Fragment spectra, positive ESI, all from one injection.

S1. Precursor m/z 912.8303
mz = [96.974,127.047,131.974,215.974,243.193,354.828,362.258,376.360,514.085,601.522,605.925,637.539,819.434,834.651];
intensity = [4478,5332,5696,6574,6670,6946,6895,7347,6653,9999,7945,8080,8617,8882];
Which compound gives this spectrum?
Ion formula probably C59H108NO5+. What was isolated is the M+2 isotope of that ion. Retention 13.0 min. Collision energy 35.

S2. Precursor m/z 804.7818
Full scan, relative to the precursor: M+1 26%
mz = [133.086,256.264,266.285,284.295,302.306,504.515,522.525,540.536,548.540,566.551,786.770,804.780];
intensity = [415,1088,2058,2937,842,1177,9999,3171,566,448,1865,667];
label = ["","C16H34NO+","C18H36N+","C18H38NO+","C18H40NO2+","C34H66NO+","C34H68NO2+","C34H70NO3+","C36H70NO2+","C36H72NO3+","C52H100NO3+ (H2O lost)","C52H102NO4+ precursor"]
Which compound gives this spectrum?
Ion C52H102NO4+, likely [M+H]+ of C52H101NO4; structure open. Retention 11.6 min. Collision energy 35.

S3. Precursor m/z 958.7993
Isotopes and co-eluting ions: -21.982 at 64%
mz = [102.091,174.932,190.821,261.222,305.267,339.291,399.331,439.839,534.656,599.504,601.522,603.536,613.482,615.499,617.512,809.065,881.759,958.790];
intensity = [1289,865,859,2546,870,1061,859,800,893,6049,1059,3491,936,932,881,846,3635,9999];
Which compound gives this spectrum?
Fragments with one fitting formula: 102.091 C5H12NO+. Retention 12.6 min. Collision energy 35.

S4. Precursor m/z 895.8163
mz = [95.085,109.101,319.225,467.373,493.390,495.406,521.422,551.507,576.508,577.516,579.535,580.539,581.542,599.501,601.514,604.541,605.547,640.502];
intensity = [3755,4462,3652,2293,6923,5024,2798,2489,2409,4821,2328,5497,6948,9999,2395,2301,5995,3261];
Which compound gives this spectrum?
Fragments with one fitting formula: 109.101 C8H13+, 95.085 C7H11+. The spectrum may be mixed. Retention 11.4 min. Collision energy 35.

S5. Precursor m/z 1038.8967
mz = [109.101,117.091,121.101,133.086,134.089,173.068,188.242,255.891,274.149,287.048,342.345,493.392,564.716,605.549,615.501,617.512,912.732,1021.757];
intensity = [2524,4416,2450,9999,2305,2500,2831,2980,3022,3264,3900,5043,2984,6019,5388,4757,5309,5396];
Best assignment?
Fragments with one fitting formula: 117.091 C6H13O2+, 109.101 C8H13+. Retention 10.3 min. Collision energy 35.

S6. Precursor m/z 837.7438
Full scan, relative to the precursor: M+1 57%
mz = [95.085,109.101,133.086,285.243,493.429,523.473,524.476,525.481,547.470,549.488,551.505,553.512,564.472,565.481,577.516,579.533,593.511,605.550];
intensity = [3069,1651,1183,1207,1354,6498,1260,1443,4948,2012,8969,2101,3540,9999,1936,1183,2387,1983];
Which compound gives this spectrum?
Fragments with one fitting formula: 109.101 C8H13+, 95.085 C7H11+. Retention 10.8 min. Collision energy 35.

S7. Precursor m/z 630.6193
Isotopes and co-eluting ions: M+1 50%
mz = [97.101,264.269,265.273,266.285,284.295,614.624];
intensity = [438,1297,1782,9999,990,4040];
label = ["C7H13+","C18H34N+","","C18H36N+","C18H38NO+",""]
Identity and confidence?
Ion C42H80NO2+, likely [M+H-H2O]+ of C42H81NO3; structure open. Retention 9.9 min. Collision energy 35.
Ranked candidates for C42H79NO2 [M+H]+: N-(3-hydroxyoctadec-4-en-2-yl)tetracosa-2,4-dienamide, CCCCCCCCCCCCCC=CC(O)C(C)NC(=O)C=CC=CCCCCCCCCCCCCCCCCCCC 0.06; other 0.94

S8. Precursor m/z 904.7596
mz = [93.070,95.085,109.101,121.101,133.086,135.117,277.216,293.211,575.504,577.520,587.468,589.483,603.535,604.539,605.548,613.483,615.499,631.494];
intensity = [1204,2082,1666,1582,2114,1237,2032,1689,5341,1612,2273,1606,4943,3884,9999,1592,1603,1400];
label = ["C7H9+","C7H11+","C8H13+","","","","C18H29O2+","C18H29O3+","C37H67O4+","C37H69O4+","C37H63O5+","C37H65O5+","C39H71O4+","","C39H73O4+","","C39H67O5+","C39H67O6+"]
Annotation?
Ion formula probably C55H102NO8+. The spectrum may be mixed. Retention 14.0 min. Collision energy 35.

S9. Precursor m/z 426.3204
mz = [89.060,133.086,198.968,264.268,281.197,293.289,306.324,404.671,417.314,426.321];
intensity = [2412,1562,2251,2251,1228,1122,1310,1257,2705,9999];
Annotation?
Ion formula probably C24H44NO5+. This scan alone may not settle the call. Retention 9.0 min. Collision energy 35.

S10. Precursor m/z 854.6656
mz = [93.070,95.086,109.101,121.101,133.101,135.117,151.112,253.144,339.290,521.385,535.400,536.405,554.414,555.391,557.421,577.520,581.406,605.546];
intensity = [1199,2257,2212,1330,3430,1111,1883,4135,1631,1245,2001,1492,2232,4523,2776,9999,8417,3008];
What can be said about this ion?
Fragments with one fitting formula: 151.112 C10H15O+, 109.101 C8H13+, 95.086 C7H11+, 93.070 C7H9+. Retention 8.8 min. Collision energy 35.

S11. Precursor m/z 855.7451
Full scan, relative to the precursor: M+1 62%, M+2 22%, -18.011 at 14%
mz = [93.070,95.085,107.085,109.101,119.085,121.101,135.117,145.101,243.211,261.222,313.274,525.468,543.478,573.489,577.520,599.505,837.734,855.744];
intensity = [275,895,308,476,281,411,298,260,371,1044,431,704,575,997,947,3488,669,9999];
label = ["C7H9+","C7H11+","C8H11+","C8H13+","C9H11+","","","C11H13+","C18H27+","C18H29O+","C19H37O3+","C36H61O2+","C36H63O3+","C37H65O4+","C37H69O4+","C39H67O4+","C55H97O5+ (H2O lost)","C55H99O6+ precursor"]
Best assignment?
Ion C55H99O6+, likely [M+H]+ of C55H98O6; structure open. Class: Glycerolipids. Retention 10.5 min. Collision energy 35.

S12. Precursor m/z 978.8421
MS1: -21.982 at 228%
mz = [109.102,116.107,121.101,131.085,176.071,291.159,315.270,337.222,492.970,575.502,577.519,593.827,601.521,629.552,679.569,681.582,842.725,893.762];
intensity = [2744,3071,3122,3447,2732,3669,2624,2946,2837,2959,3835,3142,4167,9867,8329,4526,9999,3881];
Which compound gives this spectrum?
Fragments with one fitting formula: 131.085 C10H11+, 116.107 C6H14NO+, 109.102 C8H13+. Retention 12.7 min. Collision energy 35.

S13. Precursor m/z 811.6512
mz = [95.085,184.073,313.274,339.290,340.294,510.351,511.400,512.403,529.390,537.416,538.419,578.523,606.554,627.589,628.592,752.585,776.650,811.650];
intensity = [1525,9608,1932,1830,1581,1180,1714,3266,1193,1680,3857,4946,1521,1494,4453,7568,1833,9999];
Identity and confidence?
Fragments with one fitting formula: 95.085 C7H11+. The spectrum may be mixed. Retention 9.0 min. Collision energy 35.

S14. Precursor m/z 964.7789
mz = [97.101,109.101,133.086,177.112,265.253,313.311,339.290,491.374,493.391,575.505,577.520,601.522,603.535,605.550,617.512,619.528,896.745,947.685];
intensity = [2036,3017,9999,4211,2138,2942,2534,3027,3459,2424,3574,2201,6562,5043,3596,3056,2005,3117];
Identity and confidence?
Fragments with one fitting formula: 109.101 C8H13+, 97.101 C7H13+. Retention 10.3 min. Collision energy 35.

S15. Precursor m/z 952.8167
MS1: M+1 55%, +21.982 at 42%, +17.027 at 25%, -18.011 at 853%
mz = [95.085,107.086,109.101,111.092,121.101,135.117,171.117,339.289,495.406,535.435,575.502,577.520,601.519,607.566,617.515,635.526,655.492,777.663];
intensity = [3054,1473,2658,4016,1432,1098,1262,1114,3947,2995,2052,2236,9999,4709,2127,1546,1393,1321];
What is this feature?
Fragments with one fitting formula: 171.117 C13H15+, 111.092 C6H11N2+, 109.101 C8H13+, 107.086 C8H11+, 95.085 C7H11+. Retention 10.2 min. Collision energy 35.

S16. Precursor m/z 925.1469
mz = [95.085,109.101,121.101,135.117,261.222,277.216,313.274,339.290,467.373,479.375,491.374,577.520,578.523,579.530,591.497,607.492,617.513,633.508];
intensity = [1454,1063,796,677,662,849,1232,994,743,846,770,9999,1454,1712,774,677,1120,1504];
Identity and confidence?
Fragments with one fitting formula: 109.101 C8H13+, 95.085 C7H11+. Retention 10.1 min. Collision energy 35.

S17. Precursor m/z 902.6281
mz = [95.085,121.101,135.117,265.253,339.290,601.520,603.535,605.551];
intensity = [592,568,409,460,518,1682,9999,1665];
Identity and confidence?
Fragments with one fitting formula: 95.085 C7H11+. The spectrum may be mixed. Retention 13.1 min. Collision energy 35.

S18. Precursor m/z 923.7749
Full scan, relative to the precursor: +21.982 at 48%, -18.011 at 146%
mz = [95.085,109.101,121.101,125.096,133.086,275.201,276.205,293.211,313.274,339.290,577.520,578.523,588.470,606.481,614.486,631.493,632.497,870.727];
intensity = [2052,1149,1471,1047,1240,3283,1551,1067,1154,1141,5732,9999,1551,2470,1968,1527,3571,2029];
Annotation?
Ion formula probably C55H104NO9+. What was isolated is the M+1 isotope of that ion. Retention 9.4 min. Collision energy 35.

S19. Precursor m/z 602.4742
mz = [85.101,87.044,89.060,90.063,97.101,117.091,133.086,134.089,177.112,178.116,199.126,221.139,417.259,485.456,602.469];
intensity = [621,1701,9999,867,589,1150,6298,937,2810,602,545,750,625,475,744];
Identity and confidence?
Fragments with one fitting formula: 117.091 C6H13O2+, 97.101 C7H13+, 89.060 C4H9O2+, 87.044 C4H7O2+, 85.101 C6H13+. Ranked ion formulas (unconfirmed): C32H64N3O7+, score 0.14. Retention 8.9 min. Collision energy 35.

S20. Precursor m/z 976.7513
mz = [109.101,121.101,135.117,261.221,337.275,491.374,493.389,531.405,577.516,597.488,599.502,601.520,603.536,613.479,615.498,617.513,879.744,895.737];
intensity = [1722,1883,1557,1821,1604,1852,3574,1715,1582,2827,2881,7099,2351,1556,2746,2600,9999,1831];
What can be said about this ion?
Fragments with one fitting formula: 109.101 C8H13+. The spectrum may be mixed. Retention 8.4 min. Collision energy 35.

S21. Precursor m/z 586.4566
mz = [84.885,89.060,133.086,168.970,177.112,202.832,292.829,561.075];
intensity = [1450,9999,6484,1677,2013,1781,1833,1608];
label = ["","C4H9O2+","","","C8H17O4+","","",""]
Annotation?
Ion C29H64NO10+, likely [M+NH4]+ of C29H60O10; structure open. Retention 12.8 min. Collision energy 35.
Ranked candidates for C29H60O10 [M+NH4]+: CCCCCCCCCCCOCCOCCOCCOCCOCCOCCOCCOCCOCCO 0.17; CCCCCCCCCC(C)OCCOCCOCCOCCOCCOCCOCCOCCOCCO (in silico) 0.05; other 0.78

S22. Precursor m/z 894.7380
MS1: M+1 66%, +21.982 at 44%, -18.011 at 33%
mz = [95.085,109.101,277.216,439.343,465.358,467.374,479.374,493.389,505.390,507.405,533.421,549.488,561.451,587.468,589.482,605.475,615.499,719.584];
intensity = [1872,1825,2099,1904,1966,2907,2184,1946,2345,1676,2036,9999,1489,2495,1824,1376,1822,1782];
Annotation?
Fragments with one fitting formula: 109.101 C8H13+, 95.085 C7H11+. Retention 8.6 min. Collision energy 35.

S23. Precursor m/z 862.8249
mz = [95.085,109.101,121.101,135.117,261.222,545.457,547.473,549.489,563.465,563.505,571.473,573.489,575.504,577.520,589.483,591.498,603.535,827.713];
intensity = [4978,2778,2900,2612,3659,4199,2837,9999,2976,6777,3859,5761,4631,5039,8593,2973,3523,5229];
label = ["C7H11+","C8H13+","","","C18H29O+","","","C35H65O4+","","C36H67O4+","","","","C37H69O4+","","","",""]
What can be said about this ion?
Ion C55H108NO5+, likely [M+NH4]+ of C55H104O5; structure open. This scan alone may not settle the call. Retention 14.0 min. Collision energy 35.

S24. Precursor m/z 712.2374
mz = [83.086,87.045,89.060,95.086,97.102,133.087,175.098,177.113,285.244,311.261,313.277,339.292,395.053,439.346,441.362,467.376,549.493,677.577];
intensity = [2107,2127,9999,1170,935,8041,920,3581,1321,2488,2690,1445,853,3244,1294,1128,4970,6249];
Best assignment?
Fragments with one fitting formula: 97.102 C7H13+, 95.086 C7H11+, 89.060 C4H9O2+, 87.045 C4H7O2+, 83.086 C6H11+. The spectrum may be mixed. Retention 8.4 min. Collision energy 35.

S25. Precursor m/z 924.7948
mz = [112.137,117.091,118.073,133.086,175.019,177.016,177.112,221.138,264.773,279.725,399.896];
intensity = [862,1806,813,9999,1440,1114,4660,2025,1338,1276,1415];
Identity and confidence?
Fragments with one fitting formula: 117.091 C6H13O2+. Retention 12.8 min. Collision energy 35.

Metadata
Organism or sample type: Homo sapiens
MS platform: Obitrap ID-X Tribrid
Sample: time: 2-10 days (fresh, pre-placement); material: tibial bone; decomposition stage: Fresh; clinical group: deceased body donor; method: reversed-phase C18, positive ESI, lipidomics
Study: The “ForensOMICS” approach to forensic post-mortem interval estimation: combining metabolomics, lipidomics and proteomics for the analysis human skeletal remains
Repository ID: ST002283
